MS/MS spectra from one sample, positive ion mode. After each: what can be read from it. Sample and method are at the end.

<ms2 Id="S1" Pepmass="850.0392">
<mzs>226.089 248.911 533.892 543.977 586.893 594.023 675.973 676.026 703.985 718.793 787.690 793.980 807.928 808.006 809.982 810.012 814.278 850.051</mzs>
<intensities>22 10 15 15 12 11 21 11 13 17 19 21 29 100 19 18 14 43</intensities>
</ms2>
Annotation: Neutral losses: C4H8 to 793.980, C6H10O4 to 703.985. RT = 2.8 min

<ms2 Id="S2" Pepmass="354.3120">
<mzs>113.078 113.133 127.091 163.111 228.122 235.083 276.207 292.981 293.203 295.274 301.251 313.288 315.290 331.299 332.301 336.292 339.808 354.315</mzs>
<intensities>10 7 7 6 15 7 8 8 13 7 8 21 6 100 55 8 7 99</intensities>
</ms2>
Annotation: Best ion formula, uncertain: C23H41NNa+. Another ion of the same compound would help confirm this. Much of the strong signal is not assigned to this ion. RT = 7.0 min

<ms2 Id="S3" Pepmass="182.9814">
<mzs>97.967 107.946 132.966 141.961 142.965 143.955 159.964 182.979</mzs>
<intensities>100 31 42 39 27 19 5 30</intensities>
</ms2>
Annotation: Likely inorganic or metal-containing ion. This scan alone may not settle the call. RT = 3.6 min

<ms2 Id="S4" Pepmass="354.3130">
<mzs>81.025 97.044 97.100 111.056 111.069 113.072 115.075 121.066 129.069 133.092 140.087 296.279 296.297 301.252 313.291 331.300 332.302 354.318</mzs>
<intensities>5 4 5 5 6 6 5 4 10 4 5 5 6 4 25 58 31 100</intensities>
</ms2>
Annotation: Fragments with one fitting formula: 113.072 C5H9N2O+, 97.100 C7H13+. RT = 8.1 min

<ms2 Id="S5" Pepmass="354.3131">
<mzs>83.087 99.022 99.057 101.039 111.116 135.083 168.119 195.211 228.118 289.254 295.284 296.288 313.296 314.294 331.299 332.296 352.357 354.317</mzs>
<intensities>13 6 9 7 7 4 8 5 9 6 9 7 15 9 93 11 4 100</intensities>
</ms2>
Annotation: Fragments with one fitting formula: 111.116 C8H15+, 83.087 C6H11+. RT = 7.6 min

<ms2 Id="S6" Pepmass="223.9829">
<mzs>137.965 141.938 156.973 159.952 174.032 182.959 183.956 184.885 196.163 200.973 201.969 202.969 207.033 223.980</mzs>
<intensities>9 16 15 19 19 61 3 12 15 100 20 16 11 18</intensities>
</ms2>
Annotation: Likely inorganic or metal-containing ion. This scan alone may not settle the call. RT = 8.5 min

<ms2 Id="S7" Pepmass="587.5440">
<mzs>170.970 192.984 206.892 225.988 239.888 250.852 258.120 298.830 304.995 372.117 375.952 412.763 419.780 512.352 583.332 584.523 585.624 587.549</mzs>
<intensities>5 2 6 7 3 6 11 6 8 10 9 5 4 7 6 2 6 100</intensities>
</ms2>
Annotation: The ion is C36H72N2NaO2+. Another ion of the same compound would help confirm this. RT = 8.5 min

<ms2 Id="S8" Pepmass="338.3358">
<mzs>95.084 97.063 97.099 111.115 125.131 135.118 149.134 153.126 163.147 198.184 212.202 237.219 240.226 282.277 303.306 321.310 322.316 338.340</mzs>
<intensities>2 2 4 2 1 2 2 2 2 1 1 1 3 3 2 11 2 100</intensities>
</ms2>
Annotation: Neutral losses: NH3 to 321.310. Fragments with one fitting formula: 135.118 C10H15+, 125.131 C9H17+. RT = 8.4 min

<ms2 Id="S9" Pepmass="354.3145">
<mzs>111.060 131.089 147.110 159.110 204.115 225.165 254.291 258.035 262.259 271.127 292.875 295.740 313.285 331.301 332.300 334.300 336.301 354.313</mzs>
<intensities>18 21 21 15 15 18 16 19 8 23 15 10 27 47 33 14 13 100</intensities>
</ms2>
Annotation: Best ion formula, uncertain: C23H41NNa+. Another ion of the same compound would help confirm this. Much of the strong signal is not assigned to this ion. RT = 6.5 min

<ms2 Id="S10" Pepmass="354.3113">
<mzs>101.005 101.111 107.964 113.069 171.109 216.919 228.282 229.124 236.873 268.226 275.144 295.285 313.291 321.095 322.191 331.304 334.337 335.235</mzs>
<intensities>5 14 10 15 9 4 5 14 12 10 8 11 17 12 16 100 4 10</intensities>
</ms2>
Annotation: The ion is C23H41NNa+. Another ion of the same compound would help confirm this. Much of the strong signal is not assigned to this ion. RT = 6.5 min

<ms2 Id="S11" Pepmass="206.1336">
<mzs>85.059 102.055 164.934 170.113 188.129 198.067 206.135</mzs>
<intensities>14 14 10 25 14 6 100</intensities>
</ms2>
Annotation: Neutral losses: 2 H2O to 170.113. RT = 7.0 min

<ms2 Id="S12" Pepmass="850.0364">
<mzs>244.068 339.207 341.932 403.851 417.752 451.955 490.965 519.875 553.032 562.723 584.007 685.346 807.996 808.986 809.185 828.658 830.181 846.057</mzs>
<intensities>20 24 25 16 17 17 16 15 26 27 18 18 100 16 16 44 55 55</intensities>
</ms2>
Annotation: Neutral losses: C3H6 to 807.996. RT = 4.6 min

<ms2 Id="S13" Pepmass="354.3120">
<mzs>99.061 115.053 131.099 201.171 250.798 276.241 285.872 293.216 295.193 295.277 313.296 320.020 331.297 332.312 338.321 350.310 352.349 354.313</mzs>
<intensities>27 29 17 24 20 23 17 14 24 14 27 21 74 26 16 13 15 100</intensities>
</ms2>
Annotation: Best ion formula, uncertain: C23H41NNa+. Another ion of the same compound would help confirm this. Much of the strong signal is not assigned to this ion. RT = 6.5 min

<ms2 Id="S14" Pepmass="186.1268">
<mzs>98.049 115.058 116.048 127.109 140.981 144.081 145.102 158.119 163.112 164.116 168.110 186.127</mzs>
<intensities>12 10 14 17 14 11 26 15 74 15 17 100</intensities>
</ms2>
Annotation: Neutral losses: C3H6 to 144.081. Fragments with one fitting formula: 158.119 C8H16NO2+. RT = 3.5 min

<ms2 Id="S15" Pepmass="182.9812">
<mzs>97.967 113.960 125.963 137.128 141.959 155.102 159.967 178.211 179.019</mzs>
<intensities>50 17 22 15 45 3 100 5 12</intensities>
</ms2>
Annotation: Likely inorganic or metal-containing ion. RT = 5.1 min

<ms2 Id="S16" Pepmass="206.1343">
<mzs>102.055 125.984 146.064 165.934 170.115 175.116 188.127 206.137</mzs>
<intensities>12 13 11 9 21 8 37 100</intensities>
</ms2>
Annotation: Neutral losses: 2 H2O to 170.115. RT = 3.3 min

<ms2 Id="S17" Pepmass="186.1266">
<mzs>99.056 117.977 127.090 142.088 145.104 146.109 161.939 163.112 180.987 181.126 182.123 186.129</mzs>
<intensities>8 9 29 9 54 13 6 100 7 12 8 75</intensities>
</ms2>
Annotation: Fragments with one fitting formula: 142.088 C7H12NO2+, 99.056 C4H7N2O+. RT = 3.8 min

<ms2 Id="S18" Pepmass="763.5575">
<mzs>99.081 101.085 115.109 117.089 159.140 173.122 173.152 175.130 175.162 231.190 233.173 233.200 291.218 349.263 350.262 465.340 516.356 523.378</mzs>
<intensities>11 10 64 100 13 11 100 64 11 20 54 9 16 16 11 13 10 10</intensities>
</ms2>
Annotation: Unknown. RT = 8.5 min

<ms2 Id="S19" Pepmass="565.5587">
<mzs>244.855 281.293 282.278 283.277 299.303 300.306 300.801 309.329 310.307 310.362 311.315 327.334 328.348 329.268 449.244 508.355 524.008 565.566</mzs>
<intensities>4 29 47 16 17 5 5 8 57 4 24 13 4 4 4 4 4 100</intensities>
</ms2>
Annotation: [M+H]+ of C36H72N2O2; probably N-[2-(hexadecanoylamino)ethyl]octadecanamide, CCCCCCCCCCCCCCCCCC(=O)NCCNC(=O)CCCCCCCCCCCCCCC or a near isomer. RT = 8.5 min.
Annotated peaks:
  m/z 281.293 C18H37N2+
  m/z 282.278 C18H36NO+
  m/z 283.277 C17H35N2O+
  m/z 299.303 C18H39N2O+
  m/z 309.329 C20H41N2+
  m/z 310.307 C20H40NO+
  m/z 327.334 C20H43N2O+
  m/z 565.566 C36H73N2O2+ precursor
Structure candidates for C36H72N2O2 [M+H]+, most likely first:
  N-[2-(hexadecanoylamino)ethyl]octadecanamide, CCCCCCCCCCCCCCCCCC(=O)NCCNC(=O)CCCCCCCCCCCCCCC 71%
  none of these 29%

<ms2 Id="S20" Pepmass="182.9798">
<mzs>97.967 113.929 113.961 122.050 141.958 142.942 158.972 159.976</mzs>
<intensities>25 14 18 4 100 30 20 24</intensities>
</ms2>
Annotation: Likely inorganic or metal-containing ion. This scan alone may not settle the call. RT = 3.8 min

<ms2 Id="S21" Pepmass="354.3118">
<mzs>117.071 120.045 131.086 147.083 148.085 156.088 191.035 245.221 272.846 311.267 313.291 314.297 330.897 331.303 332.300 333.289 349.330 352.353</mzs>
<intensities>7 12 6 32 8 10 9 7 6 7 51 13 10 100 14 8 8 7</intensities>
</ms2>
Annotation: Best ion formula, uncertain: C23H41NNa+. Another ion of the same compound would help confirm this. RT = 7.0 min

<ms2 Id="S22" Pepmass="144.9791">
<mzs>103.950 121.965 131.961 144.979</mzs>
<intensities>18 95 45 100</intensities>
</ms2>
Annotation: Likely inorganic or metal-containing ion. RT = 8.3 min

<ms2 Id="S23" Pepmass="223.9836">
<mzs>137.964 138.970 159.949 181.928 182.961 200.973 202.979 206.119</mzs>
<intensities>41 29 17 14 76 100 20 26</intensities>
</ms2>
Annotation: Likely inorganic or metal-containing ion. RT = 8.5 min

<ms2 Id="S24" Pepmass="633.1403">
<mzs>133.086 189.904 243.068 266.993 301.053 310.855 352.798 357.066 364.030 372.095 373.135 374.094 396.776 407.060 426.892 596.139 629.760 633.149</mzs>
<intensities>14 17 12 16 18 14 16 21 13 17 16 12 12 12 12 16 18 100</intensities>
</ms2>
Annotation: Best ion formula, uncertain: C27H30NaO16+. RT = 8.3 min.
Annotated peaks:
  m/z 133.086 C6H13O3+
  m/z 243.068 C7H15O9+
  m/z 633.149 C27H30NaO16+ precursor

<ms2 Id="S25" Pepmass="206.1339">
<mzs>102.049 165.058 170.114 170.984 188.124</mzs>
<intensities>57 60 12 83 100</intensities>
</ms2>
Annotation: Neutral losses: H2O to 188.124, 2 H2O to 170.114. RT = 5.2 min

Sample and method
Acquired on: maXis
Study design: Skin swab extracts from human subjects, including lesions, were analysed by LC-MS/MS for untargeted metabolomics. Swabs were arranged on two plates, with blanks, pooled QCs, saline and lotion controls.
Run details: run type: blank
Dataset: skin swabs
